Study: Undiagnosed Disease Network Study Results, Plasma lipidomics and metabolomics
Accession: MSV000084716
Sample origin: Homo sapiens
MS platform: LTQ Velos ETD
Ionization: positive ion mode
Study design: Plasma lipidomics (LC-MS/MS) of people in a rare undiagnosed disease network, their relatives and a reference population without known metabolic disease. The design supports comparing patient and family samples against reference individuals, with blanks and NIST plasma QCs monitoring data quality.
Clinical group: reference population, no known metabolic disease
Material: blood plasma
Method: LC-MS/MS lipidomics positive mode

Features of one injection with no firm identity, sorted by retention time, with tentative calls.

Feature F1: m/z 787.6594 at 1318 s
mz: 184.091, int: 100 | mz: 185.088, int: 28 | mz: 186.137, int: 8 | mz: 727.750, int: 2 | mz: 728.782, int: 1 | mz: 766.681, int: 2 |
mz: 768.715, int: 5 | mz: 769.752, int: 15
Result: Tentative composition C45H90N2O6P+. The selected precursor is its M+2 isotope peak.

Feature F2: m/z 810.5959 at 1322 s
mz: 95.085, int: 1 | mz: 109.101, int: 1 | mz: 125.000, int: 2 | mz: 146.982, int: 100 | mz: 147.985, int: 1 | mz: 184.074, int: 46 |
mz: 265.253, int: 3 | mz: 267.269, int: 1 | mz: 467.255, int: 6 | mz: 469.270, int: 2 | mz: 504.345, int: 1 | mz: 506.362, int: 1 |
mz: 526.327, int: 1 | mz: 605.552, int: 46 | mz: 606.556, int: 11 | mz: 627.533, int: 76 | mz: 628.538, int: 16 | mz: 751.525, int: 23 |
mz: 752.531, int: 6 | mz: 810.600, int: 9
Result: Tentative composition C44H86NNaO8P+. This scan alone may not settle the call. Estimated probability 0.88.
Assigned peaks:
  810.600: C44H86NNaO8P+ precursor
  751.525: C41H77NaO8P+ loss of C3H9N
  605.552: C39H73O4+
  467.255: C23H41NaO6P+
  146.982: C2H5NaO4P+

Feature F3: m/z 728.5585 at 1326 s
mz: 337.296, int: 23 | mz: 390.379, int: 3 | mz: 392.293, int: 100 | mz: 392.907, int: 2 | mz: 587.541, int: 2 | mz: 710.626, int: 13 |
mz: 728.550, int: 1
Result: Likely formula C41H78NO7P ([M+H]+, ion C41H79NO7P+). Estimated probability 0.83.
Assigned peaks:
  392.293: C20H43NO4P+

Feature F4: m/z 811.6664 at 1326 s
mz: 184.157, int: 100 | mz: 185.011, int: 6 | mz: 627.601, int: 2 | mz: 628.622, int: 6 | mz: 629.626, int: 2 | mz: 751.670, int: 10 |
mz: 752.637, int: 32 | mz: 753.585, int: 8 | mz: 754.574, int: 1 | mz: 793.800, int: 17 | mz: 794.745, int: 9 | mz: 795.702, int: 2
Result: Probably SM 42:3;O2, C47H91N2O6P, as [M+H]+. This scan alone may not settle the call. Estimated probability 0.73.
Assigned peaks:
  185.011: C6H6N2O3P+

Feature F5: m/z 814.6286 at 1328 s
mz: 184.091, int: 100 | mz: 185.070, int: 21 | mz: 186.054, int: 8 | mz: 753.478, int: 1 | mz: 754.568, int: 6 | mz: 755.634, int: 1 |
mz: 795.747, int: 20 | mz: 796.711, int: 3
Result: Tentative composition C46H89NO8P+. This scan alone may not settle the call. Some main peaks are unassigned, so the spectrum may be mixed.

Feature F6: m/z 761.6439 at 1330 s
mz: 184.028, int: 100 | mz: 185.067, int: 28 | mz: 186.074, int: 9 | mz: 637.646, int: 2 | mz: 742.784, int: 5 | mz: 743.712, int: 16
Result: Tentative composition C43H88N2O6P+. The selected precursor is its M+2 isotope peak. Estimated probability 0.51.

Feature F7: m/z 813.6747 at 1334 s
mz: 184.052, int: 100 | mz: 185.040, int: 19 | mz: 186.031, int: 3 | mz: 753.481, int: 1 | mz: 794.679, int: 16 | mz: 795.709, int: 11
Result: Tentatively the lipid SM 42:3;O2 (C47H91N2O6P, [M+H]+). The selected precursor is its M+2 isotope peak. Estimated probability 0.65.

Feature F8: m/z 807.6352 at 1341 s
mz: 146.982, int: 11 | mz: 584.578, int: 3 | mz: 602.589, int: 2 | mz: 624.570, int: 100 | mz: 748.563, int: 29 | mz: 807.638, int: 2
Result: Tentatively the lipid SM 40:2;O2 (C45H89N2O6P, [M+Na]+). Estimated probability 0.51.
Assigned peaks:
  807.638: C45H89N2NaO6P+ precursor
  748.563: C42H80NNaO6P+ loss of C3H9N
  146.982: C2H5NaO4P+
